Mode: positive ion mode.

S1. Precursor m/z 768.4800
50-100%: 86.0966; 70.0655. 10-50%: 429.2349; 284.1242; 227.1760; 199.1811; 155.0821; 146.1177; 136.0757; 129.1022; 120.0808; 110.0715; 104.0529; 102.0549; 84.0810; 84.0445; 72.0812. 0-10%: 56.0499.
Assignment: Low-mass fragments fit 155.0821 C7H11N2O2+, 146.1177 C7H16NO2+, 136.0757 C8H10NO+, 120.0808 C8H10N+, 110.0715 C5H8N3+, 102.0549 C4H8NO2+, 86.0966 C5H12N+, 84.0810 C5H10N+, 84.0445 C4H6NO+, 72.0812 C4H10N+, 70.0655 C4H8N+, 56.0499 C3H6N+. RT = 4.0 min

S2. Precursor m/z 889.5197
50-100%: 302.1498 [C16H20N3O3+]; 227.1757 [C12H23N2O2+]; 86.0966 [C5H12N+]; 70.0655 [C4H8N+]. 10-50%: 489.3071; 465.2144; 425.3130; 376.2238; 326.2439 [C17H32N3O3+]; 277.1547 [C15H21N2O3+]; 263.1391 [C14H19N2O3+]; 213.1599 [C11H21N2O2+]; 205.0974 [C11H13N2O2+]; 199.1806 [C11H23N2O+]; 188.0708 [C11H10NO2+]; 171.1492 [C9H19N2O+]; 136.0758 [C8H10NO+]; 72.0811 [C4H10N+].
Assignment: Tentatively CC(C)CC(N)C(=O)NC(CC(C)C)C(=O)NC(C(=O)NC(C(=O)NC(Cc1ccc(O)cc1)C(=O)N1CCCC1C(=O)NC(Cc1c[nH]c2ccccc12)C(=O)O)C(C)C)C(C)C or a related isomer (C47H68N8O9, [M+H]+). Confidence 0.63. RT = 4.1 min.
Structure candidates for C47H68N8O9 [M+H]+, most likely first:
  CC(C)CC(N)C(=O)NC(CC(C)C)C(=O)NC(C(=O)NC(C(=O)NC(Cc1ccc(O)cc1)C(=O)N1CCCC1C(=O)NC(Cc1c[nH]c2ccccc12)C(=O)O)C(C)C)C(C)C 0.63
  not listed 0.37

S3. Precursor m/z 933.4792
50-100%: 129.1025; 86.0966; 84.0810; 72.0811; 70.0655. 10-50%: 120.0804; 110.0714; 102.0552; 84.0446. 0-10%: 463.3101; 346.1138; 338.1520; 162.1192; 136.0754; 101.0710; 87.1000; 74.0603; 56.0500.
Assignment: Low-mass fragments fit 120.0804 C8H10N+, 110.0714 C5H8N3+, 102.0552 C4H8NO2+, 101.0710 C4H9N2O+, 86.0966 C5H12N+, 84.0810 C5H10N+, 84.0446 C4H6NO+, 74.0603 C3H8NO+, 72.0811 C4H10N+, 70.0655 C4H8N+, 56.0500 C3H6N+. RT = 4.1 min

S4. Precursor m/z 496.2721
50-100%: 126.0221 [C2H8NO3S+]. 10-50%: 353.2492 [C24H33O2+ loss of C2H9NO4S]; 335.2366 [C24H31O+ loss of C2H11NO5S]; 86.0966 [C5H12N+]; 70.0656 [C4H8N+]. 0-10%: 478.2583; 460.2545; 317.2283; 307.2412; 253.1596; 227.1437; 175.1116; 159.1172; 159.0921; 147.1170; 120.0808 [C8H10N+]; 110.0718; 72.0811 [C4H10N+].
Assignment: Likely formula C26H41NO6S ([M+H]+, ion C26H42NO6S+). Likely class: Steroids and steroid derivatives. Confidence 0.83. RT = 4.1 min

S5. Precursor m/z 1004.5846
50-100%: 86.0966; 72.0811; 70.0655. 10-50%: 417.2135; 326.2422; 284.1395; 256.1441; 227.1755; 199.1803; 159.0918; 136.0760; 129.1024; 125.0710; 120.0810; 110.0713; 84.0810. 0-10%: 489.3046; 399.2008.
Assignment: Low-mass fragments fit 159.0918 C10H11N2+, 136.0760 C8H10NO+, 125.0710 C6H9N2O+, 120.0810 C8H10N+, 110.0713 C5H8N3+, 86.0966 C5H12N+, 84.0810 C5H10N+, 72.0811 C4H10N+, 70.0655 C4H8N+. RT = 4.1 min

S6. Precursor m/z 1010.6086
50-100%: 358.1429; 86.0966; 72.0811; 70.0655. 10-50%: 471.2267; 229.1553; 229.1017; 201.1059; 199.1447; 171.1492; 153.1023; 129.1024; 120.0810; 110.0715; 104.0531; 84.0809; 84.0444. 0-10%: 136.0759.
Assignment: Low-mass fragments fit 153.1023 C8H13N2O+, 136.0759 C8H10NO+, 120.0810 C8H10N+, 110.0715 C5H8N3+, 86.0966 C5H12N+, 84.0809 C5H10N+, 84.0444 C4H6NO+, 72.0811 C4H10N+, 70.0655 C4H8N+. RT = 4.1 min

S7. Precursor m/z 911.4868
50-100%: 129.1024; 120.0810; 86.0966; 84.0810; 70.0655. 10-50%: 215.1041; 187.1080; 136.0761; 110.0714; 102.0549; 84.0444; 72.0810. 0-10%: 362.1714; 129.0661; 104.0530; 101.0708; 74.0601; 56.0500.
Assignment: Low-mass fragments fit 136.0761 C8H10NO+, 129.0661 C5H9N2O2+, 120.0810 C8H10N+, 110.0714 C5H8N3+, 102.0549 C4H8NO2+, 101.0708 C4H9N2O+, 86.0966 C5H12N+, 84.0810 C5H10N+, 84.0444 C4H6NO+, 74.0601 C3H8NO+, 72.0810 C4H10N+, 70.0655 C4H8N+, 56.0500 C3H6N+. RT = 4.2 min

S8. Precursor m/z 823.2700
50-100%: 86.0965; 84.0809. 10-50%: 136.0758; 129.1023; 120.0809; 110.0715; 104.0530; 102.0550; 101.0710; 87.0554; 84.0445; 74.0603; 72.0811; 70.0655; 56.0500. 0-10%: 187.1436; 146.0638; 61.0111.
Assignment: Low-mass fragments fit 136.0758 C8H10NO+, 120.0809 C8H10N+, 110.0715 C5H8N3+, 102.0550 C4H8NO2+, 101.0710 C4H9N2O+, 87.0554 C3H7N2O+, 86.0965 C5H12N+, 84.0809 C5H10N+, 84.0445 C4H6NO+, 74.0603 C3H8NO+, 72.0811 C4H10N+, 70.0655 C4H8N+, 56.0500 C3H6N+. RT = 4.2 min

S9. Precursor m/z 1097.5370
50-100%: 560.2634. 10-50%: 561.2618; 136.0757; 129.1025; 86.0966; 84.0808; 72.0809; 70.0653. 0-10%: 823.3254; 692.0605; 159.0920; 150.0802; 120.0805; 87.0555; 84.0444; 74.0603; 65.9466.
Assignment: Low-mass fragments fit 136.0757 C8H10NO+, 86.0966 C5H12N+, 84.0808 C5H10N+, 84.0444 C4H6NO+, 72.0809 C4H10N+, 70.0653 C4H8N+. RT = 4.2 min

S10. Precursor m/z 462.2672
50-100%: 462.2674 [precursor]; 337.2525 [C24H33O+ loss of C2H7NO3S]; 126.0220 [C2H8NO3S+]. 10-50%: 319.2420 [C24H31+ loss of C2H9NO4S]; 227.1785; 227.1434 [C16H19O+]; 213.1638 [C16H21+]; 211.1483 [C16H19+]; 209.1326 [C16H17+]; 208.0639 [C7H14NO4S+]; 199.1481 [C15H19+]; 185.1325 [C14H17+]; 159.1170 [C12H15+]; 157.1013 [C12H13+]; 145.1012 [C11H13+]; 107.0855 [C8H11+]. 0-10%: 133.1012 [C10H13+]; 119.0856 [C9H11+].
Assignment: Best ion formula, uncertain: C26H40NO4S+. Confidence 0.64. RT = 4.2 min

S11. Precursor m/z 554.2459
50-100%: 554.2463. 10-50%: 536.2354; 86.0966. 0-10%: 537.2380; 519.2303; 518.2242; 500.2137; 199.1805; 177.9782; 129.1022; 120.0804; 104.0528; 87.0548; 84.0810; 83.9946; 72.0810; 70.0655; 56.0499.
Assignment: Precursor loses H2O to 536.2354, 2 H2O to 518.2242, 3 H2O to 500.2137. Low-mass fragments fit 120.0804 C8H10N+, 87.0548 C3H7N2O+, 86.0966 C5H12N+, 84.0810 C5H10N+, 72.0810 C4H10N+, 70.0655 C4H8N+, 56.0499 C3H6N+. RT = 4.2 min

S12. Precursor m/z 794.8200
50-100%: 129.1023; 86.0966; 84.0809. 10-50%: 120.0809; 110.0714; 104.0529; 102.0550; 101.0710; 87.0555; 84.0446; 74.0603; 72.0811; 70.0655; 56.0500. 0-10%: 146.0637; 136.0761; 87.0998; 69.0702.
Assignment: Low-mass fragments fit 136.0761 C8H10NO+, 120.0809 C8H10N+, 110.0714 C5H8N3+, 102.0550 C4H8NO2+, 101.0710 C4H9N2O+, 87.0555 C3H7N2O+, 86.0966 C5H12N+, 84.0809 C5H10N+, 84.0446 C4H6NO+, 74.0603 C3H8NO+, 72.0811 C4H10N+, 70.0655 C4H8N+, 69.0702 C5H9+, 56.0500 C3H6N+. RT = 4.2 min

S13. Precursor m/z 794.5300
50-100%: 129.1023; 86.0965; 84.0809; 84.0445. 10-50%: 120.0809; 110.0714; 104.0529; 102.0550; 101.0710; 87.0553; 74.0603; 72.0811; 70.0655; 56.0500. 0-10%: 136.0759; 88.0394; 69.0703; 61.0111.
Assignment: Low-mass fragments fit 136.0759 C8H10NO+, 120.0809 C8H10N+, 110.0714 C5H8N3+, 102.0550 C4H8NO2+, 101.0710 C4H9N2O+, 88.0394 C3H6NO2+, 87.0553 C3H7N2O+, 86.0965 C5H12N+, 84.0809 C5H10N+, 84.0445 C4H6NO+, 74.0603 C3H8NO+, 72.0811 C4H10N+, 70.0655 C4H8N+, 69.0703 C5H9+, 56.0500 C3H6N+. RT = 4.2 min

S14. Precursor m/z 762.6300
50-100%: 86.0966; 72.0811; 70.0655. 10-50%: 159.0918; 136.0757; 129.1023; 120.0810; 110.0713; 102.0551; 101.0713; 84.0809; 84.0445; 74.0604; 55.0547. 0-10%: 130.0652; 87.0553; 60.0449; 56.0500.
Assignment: Low-mass fragments fit 159.0918 C10H11N2+, 136.0757 C8H10NO+, 130.0652 C9H8N+, 120.0810 C8H10N+, 110.0713 C5H8N3+, 102.0551 C4H8NO2+, 101.0713 C4H9N2O+, 87.0553 C3H7N2O+, 86.0966 C5H12N+, 84.0809 C5H10N+, 84.0445 C4H6NO+, 74.0604 C3H8NO+, 72.0811 C4H10N+, 70.0655 C4H8N+, 60.0449 C2H6NO+, 56.0500 C3H6N+, 55.0547 C4H7+. RT = 4.3 min

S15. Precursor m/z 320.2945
50-100%: 320.2948 [precursor]; 91.0543 [C7H7+]. 10-50%: 228.2325 [C14H30NO+ loss of C7H8]; 58.0657 [C3H8N+]. 0-10%: 315.1118; 229.2357.
Assignment: Likely formula C21H38NO ([M]+, ion C21H38NO+). Confidence 0.95. RT = 4.3 min.
Structure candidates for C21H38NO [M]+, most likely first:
  benzyl-(12-hydroxydodecyl)-dimethylazanium, C[N+](C)(CCCCCCCCCCCCO)Cc1ccccc1 0.30
  benzyl-(2-hydroxydodecyl)-dimethylazanium, CCCCCCCCCCC(O)C[N+](C)(C)Cc1ccccc1 0.12
  benzyl-(11-hydroxydodecyl)-dimethylazanium, CC(O)CCCCCCCCCC[N+](C)(C)Cc1ccccc1 0.10
  not listed 0.48

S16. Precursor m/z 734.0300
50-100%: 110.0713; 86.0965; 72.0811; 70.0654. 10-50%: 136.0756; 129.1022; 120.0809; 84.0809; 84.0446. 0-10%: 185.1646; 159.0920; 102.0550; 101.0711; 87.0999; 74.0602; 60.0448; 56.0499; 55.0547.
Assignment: Low-mass fragments fit 159.0920 C10H11N2+, 136.0756 C8H10NO+, 120.0809 C8H10N+, 110.0713 C5H8N3+, 102.0550 C4H8NO2+, 101.0711 C4H9N2O+, 86.0965 C5H12N+, 84.0809 C5H10N+, 84.0446 C4H6NO+, 74.0602 C3H8NO+, 72.0811 C4H10N+, 70.0654 C4H8N+, 60.0448 C2H6NO+, 56.0499 C3H6N+, 55.0547 C4H7+. RT = 4.5 min

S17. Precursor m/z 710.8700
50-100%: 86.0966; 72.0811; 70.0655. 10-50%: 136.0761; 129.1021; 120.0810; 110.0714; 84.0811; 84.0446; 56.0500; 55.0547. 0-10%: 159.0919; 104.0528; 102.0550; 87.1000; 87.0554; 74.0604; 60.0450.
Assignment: Low-mass fragments fit 159.0919 C10H11N2+, 136.0761 C8H10NO+, 120.0810 C8H10N+, 110.0714 C5H8N3+, 102.0550 C4H8NO2+, 86.0966 C5H12N+, 84.0811 C5H10N+, 84.0446 C4H6NO+, 74.0604 C3H8NO+, 72.0811 C4H10N+, 70.0655 C4H8N+, 60.0450 C2H6NO+, 56.0500 C3H6N+, 55.0547 C4H7+. RT = 4.9 min

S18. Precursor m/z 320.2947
50-100%: 320.2947 [precursor]. 10-50%: 183.1745 [C12H23O+ loss of C9H15N]; 136.1122 [C9H14N+ loss of C12H24O]; 91.0543 [C7H7+]; 58.0656 [C3H8N+]. 0-10%: 231.2045; 228.2320 [C14H30NO+ loss of C7H8]; 212.2376 [C14H30N+ loss of C7H8O]; 184.1770; 111.1169 [C8H15+]; 97.1012 [C7H13+]; 85.1014; 85.0151; 83.0857 [C6H11+]; 69.0703 [C5H9+]; 57.0703; 55.0547 [C4H7+].
Assignment: Likely formula C21H38NO ([M]+, ion C21H38NO+). Likely class: Benzene and substituted derivatives. Confidence 0.90. RT = 5.1 min.
Structure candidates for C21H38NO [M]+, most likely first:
  benzyl-(2-hydroxydodecyl)-dimethylazanium, CCCCCCCCCCC(O)C[N+](C)(C)Cc1ccccc1 0.30
  benzyl-(3-hydroxydodecyl)-dimethylazanium, CCCCCCCCCC(O)CC[N+](C)(C)Cc1ccccc1 0.06
  not listed 0.64

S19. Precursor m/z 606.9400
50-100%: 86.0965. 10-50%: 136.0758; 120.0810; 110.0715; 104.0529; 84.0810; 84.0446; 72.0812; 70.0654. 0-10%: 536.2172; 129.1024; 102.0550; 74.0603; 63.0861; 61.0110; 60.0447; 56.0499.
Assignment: Low-mass fragments fit 136.0758 C8H10NO+, 120.0810 C8H10N+, 110.0715 C5H8N3+, 102.0550 C4H8NO2+, 86.0965 C5H12N+, 84.0810 C5H10N+, 84.0446 C4H6NO+, 74.0603 C3H8NO+, 72.0812 C4H10N+, 70.0654 C4H8N+, 60.0447 C2H6NO+, 56.0499 C3H6N+. RT = 5.2 min

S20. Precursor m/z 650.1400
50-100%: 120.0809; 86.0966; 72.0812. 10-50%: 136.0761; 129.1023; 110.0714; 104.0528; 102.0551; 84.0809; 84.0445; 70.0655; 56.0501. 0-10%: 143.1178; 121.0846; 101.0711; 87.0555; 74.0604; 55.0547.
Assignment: Low-mass fragments fit 136.0761 C8H10NO+, 120.0809 C8H10N+, 110.0714 C5H8N3+, 102.0551 C4H8NO2+, 101.0711 C4H9N2O+, 86.0966 C5H12N+, 84.0809 C5H10N+, 84.0445 C4H6NO+, 74.0604 C3H8NO+, 72.0812 C4H10N+, 70.0655 C4H8N+, 56.0501 C3H6N+, 55.0547 C4H7+. RT = 5.2 min

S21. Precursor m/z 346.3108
50-100%: 346.3109 [precursor]; 91.0543 [C7H7+]. 10-50%: 254.2480 [C16H32NO+ loss of C7H8]; 58.0656 [C3H8N+]. 0-10%: 255.2517.
Assignment: Tentatively CC(=O)CCCCCCCCCCCC[N+](C)(C)Cc1ccccc1 or a related isomer (C23H40NO, [M]+). Confidence 0.62. RT = 5.2 min.
Structure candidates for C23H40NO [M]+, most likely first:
  CC(=O)CCCCCCCCCCCC[N+](C)(C)Cc1ccccc1 0.62
  not listed 0.38

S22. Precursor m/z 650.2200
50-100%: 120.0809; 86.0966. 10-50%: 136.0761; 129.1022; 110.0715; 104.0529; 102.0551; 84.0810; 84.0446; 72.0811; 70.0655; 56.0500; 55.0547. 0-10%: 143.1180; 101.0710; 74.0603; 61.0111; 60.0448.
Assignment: Low-mass fragments fit 143.1180 C7H15N2O+, 136.0761 C8H10NO+, 120.0809 C8H10N+, 110.0715 C5H8N3+, 102.0551 C4H8NO2+, 101.0710 C4H9N2O+, 86.0966 C5H12N+, 84.0810 C5H10N+, 84.0446 C4H6NO+, 74.0603 C3H8NO+, 72.0811 C4H10N+, 70.0655 C4H8N+, 60.0448 C2H6NO+, 56.0500 C3H6N+, 55.0547 C4H7+. Candidate ion formulas, none certain: C29H36N3O14+ (90% of fragment height); C30H40N3O9S2+ (98% of fragment height). RT = 5.2 min

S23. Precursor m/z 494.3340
50-100%: 156.0770 [C6H10N3O2+]; 110.0714 [C5H8N3+]. 10-50%: 494.3345 [precursor]; 227.1141 [C9H15N4O3+]. 0-10%: 450.4196; 382.1711; 268.2263; 249.0982; 209.1034 [C9H13N4O2+]; 198.9381; 189.9278; 157.0803; 95.0606; 86.0965.
Assignment: Tentatively CCCCCCCCCCCCCC(=O)NCC(=O)NC(C)C(=O)NC(Cc1cnc[nH]1)C(=O)O or a related isomer (C25H43N5O5, [M+H]+). Confidence 0.66. RT = 5.3 min.
Structure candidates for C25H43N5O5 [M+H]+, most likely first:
  CCCCCCCCCCCCCC(=O)NCC(=O)NC(C)C(=O)NC(Cc1cnc[nH]1)C(=O)O 0.66
  not listed 0.34

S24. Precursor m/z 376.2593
50-100%: 376.2601 [precursor]. 10-50%: 302.1865 [C17H24N3O2+ loss of C4H10O]; 57.0704 [C4H9+]. 0-10%: 358.2478 [C21H32N3O2+ loss of H2O]; 303.1886; 293.1859 [C16H25N2O3+ loss of C5H9N]; 292.2020 [C16H26N3O2+ loss of C5H8O]; 275.1760 [C16H23N2O2+ loss of C5H11NO]; 219.1132 [C12H15N2O2+ loss of C9H19NO]; 218.1289 [C12H16N3O+ loss of C9H18O2]; 210.1128 [C11H16NO3+ loss of C10H18N2]; 209.1290 [C11H17N2O2+ loss of C10H17NO]; 126.0553 [C6H8NO2+].
Assignment: Likely CC(C)(C)C(=O)Nc1cc(NC(=O)C(C)(C)C)cc(NC(=O)C(C)(C)C)c1 (C21H33N3O3, [M+H]+). Likely class: Benzene and substituted derivatives. Confidence 0.76. RT = 5.3 min.
Structure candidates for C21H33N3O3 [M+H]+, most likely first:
  CC(C)(C)C(=O)Nc1cc(NC(=O)C(C)(C)C)cc(NC(=O)C(C)(C)C)c1 0.76
  not listed 0.24

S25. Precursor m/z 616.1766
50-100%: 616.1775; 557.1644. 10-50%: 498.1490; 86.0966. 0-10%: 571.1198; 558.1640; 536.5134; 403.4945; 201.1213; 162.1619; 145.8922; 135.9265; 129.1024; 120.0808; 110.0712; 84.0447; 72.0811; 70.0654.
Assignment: Low-mass fragments fit 120.0808 C8H10N+, 86.0966 C5H12N+, 70.0654 C4H8N+. Candidate ion formulas, none certain: C28H30N3O13+ (72% of fragment height). RT = 5.3 min

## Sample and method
Sample origin: Mus musculus
Instrument: Q Exactive
Extract: methanol-water (1:1)
Material: ileum
Method: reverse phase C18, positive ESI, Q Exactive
Study: ABX 3D Mouse Plates 1-16
